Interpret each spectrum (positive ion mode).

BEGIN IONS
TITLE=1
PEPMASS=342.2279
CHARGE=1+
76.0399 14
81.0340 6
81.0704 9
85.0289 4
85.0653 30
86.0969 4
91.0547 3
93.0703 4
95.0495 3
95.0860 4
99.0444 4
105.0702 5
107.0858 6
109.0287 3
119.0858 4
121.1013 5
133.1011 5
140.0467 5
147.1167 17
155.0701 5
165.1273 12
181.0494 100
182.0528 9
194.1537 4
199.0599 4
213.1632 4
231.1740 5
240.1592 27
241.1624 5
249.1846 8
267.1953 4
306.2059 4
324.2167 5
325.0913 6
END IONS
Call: Small ions: 165.1273 C11H17O+, 155.0701 C8H11O3+, 147.1167 C11H15+, 133.1011 C10H13+, 107.0858 C8H11+, 85.0653 C5H9O+, 81.0704 C6H9+, 81.0340 C5H5O+, 76.0399 C2H6NO2+. Formula: undetermined. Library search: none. Retention time: 146 s.

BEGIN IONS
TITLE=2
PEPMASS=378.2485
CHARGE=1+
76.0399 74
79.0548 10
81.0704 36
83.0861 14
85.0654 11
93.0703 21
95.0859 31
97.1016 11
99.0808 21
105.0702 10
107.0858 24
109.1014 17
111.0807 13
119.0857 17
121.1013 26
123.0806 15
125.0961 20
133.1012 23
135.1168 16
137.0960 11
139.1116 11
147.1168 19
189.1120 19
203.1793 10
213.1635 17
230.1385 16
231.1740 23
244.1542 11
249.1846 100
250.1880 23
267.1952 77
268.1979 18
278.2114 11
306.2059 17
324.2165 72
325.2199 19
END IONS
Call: Likely formula C18H35NO7 ([M+H]+, ion C18H36NO7+). Likely class: Carboxylic acids and derivatives. Confidence 0.86. Retention time: 147 s.
Peak formulas, by exact mass: 76.0399 C2H6NO2+ | 79.0548 C6H7+ | 81.0704 C6H9+ | 83.0861 C6H11+ | 85.0654 C5H9O+ | 93.0703 C7H9+ | 95.0859 C7H11+ | 97.1016 C7H13+ | 99.0808 C6H11O+ | 105.0702 C8H9+ | 107.0858 C8H11+ | 109.1014 C8H13+ | 111.0807 C7H11O+ | 119.0857 C9H11+ | 133.1012 C10H13+ | 135.1168 C10H15+ | 137.0960 C9H13O+ | 139.1116 C9H15O+ | 147.1168 C11H15+ | 189.1120 C9H17O4+ | 203.1793 C15H23+ | 213.1635 C16H21+ | 230.1385 C11H20NO4+ | 231.1740 C16H23O+ | 244.1542 C12H22NO4+ | 249.1846 C16H25O2+ | 267.1952 C16H27O3+ | 278.2114 C17H28NO2+ | 306.2059 C18H28NO3+ loss of H8O4 | 324.2165 C18H30NO4+ loss of 3 H2O

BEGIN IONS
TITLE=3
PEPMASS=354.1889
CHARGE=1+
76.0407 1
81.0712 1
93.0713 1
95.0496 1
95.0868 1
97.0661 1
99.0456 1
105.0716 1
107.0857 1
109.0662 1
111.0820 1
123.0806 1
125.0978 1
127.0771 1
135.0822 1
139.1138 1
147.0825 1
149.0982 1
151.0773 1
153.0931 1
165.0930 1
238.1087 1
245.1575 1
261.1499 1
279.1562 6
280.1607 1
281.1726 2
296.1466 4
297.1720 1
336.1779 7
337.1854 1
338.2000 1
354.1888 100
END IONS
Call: Likely formula C16H29NO6 ([M+Na]+, ion C16H29NNaO6+). This scan alone may not settle the call. Confidence 0.71. Retention time: 147 s.
Peak formulas, by exact mass: 95.0496 C6H7O+ | 107.0857 C8H11+ | 279.1562 C14H24NaO4+ loss of C2H5NO2 | 281.1726 C14H26NaO4+ loss of C2H3NO2 | 296.1466 C13H23NNaO5+ loss of C3H6O | 336.1779 C16H27NNaO5+ loss of H2O | 354.1888 precursor

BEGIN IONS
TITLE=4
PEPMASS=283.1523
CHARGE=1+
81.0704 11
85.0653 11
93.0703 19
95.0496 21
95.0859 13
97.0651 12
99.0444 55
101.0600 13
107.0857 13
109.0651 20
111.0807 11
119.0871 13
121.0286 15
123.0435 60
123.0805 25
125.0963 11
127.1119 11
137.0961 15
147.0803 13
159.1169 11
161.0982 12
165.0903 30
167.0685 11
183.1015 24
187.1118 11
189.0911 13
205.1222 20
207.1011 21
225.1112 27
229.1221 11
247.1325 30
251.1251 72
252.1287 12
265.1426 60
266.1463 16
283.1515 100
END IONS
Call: Best ion formula, uncertain: C13H24NaO5+. This scan alone may not settle the call. Confidence 0.73. Retention time: 147 s.
Peak formulas, by exact mass: 81.0704 C6H9+ | 85.0653 C5H9O+ | 93.0703 C7H9+ | 95.0496 C6H7O+ | 95.0859 C7H11+ | 97.0651 C6H9O+ | 99.0444 C5H7O2+ | 101.0600 C5H9O2+ | 107.0857 C8H11+ | 109.0651 C7H9O+ | 111.0807 C7H11O+ | 121.0286 C7H5O2+ | 123.0435 C7H7O2+ | 127.1119 C8H15O+ | 137.0961 C9H13O+ | 147.0803 C10H11O+ | 159.1169 C12H15+ | 165.0903 C10H13O2+ | 167.0685 C7H12NaO3+ | 183.1015 C10H15O3+ | 187.1118 C13H15O+ loss of H9NaO4 | 205.1222 C13H17O2+ loss of H7NaO3 | 251.1251 C12H20NaO4+ loss of CH4O | 283.1515 precursor

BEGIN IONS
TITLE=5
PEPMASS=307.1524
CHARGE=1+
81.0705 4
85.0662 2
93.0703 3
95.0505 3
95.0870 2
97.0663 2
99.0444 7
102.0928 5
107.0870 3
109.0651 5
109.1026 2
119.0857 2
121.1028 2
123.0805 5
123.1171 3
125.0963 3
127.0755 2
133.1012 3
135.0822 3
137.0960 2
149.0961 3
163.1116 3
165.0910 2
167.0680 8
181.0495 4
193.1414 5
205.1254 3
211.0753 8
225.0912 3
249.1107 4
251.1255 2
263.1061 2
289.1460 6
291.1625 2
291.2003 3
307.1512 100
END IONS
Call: Likely formula C15H24O5 ([M+Na]+, ion C15H24NaO5+). Confidence 0.83. Retention time: 149 s.
Peak formulas, by exact mass: 81.0705 C6H9+ | 93.0703 C7H9+ | 99.0444 C5H7O2+ | 109.0651 C7H9O+ | 119.0857 C9H11+ | 123.1171 C9H15+ | 127.0755 C7H11O2+ | 133.1012 C10H13+ | 137.0960 C9H13O+ | 149.0961 C10H13O+ | 163.1116 C11H15O+ | 165.0910 C10H13O2+ | 167.0680 C7H12NaO3+ | 181.0495 C9H9O4+ | 249.1107 C12H18NaO4+ loss of C3H6O | 251.1255 C12H20NaO4+ loss of C3H4O | 307.1512 precursor

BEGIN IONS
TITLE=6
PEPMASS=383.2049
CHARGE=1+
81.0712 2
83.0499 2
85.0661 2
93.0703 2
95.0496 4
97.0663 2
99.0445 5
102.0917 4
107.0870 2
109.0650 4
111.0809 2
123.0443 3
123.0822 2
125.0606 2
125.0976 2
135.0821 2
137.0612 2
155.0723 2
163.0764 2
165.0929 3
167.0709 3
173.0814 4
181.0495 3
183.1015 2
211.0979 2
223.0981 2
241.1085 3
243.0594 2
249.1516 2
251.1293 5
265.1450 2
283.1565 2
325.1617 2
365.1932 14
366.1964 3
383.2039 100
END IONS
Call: Best ion formula, uncertain: C18H32NaO7+. This scan alone may not settle the call. Retention time: 149 s.

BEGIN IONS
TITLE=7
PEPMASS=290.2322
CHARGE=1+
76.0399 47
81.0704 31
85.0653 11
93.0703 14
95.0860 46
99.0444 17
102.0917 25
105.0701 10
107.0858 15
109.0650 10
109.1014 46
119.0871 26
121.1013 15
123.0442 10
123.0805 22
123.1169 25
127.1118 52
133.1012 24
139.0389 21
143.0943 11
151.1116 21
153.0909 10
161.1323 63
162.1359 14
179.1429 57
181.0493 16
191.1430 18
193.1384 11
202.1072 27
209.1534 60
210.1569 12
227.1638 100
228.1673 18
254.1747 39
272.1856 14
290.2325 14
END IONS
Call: The ion is C15H32NO4+. This scan alone may not settle the call. Confidence 0.94. Retention time: 150 s.
Peak formulas, by exact mass: 81.0704 C6H9+ | 85.0653 C5H9O+ | 93.0703 C7H9+ | 95.0860 C7H11+ | 99.0444 C5H7O2+ | 105.0701 C8H9+ | 107.0858 C8H11+ | 109.0650 C7H9O+ | 109.1014 C8H13+ | 123.0442 C7H7O2+ | 123.1169 C9H15+ | 127.1118 C8H15O+ | 133.1012 C10H13+ | 151.1116 C10H15O+ | 153.0909 C9H13O2+ | 161.1323 C12H17+ | 179.1429 C12H19O+ | 191.1430 C13H19O+ loss of C2H13NO3 | 209.1534 C13H21O2+ loss of C2H11NO2 | 227.1638 C13H23O3+ loss of C2H9NO | 290.2325 precursor

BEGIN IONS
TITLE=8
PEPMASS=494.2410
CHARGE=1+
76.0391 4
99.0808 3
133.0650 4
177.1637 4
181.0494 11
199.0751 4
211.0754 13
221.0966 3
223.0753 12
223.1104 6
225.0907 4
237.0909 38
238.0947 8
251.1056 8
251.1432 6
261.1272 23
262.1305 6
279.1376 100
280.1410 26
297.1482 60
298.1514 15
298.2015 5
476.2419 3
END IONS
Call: The ion is C25H36NO9+. Confidence 1.00. Retention time: 151 s.
Peak formulas, by exact mass: 133.0650 C9H9O+ | 181.0494 C9H9O4+ | 211.0754 C14H11O2+ | 223.0753 C15H11O2+ | 225.0907 C15H13O2+ | 237.0909 C16H13O2+ | 251.1432 C18H19O+ | 261.1272 C19H17O+ | 297.1482 C19H21O3+ | 298.2015 C16H28NO4+

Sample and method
Listed for the study as a whole: Homo sapiens, environmental samples
Mass spectrometer: Orbitrap (Q-Exactive)
Study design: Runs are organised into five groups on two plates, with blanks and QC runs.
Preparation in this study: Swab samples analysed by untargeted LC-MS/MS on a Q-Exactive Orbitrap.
Sample metadata: material: swab
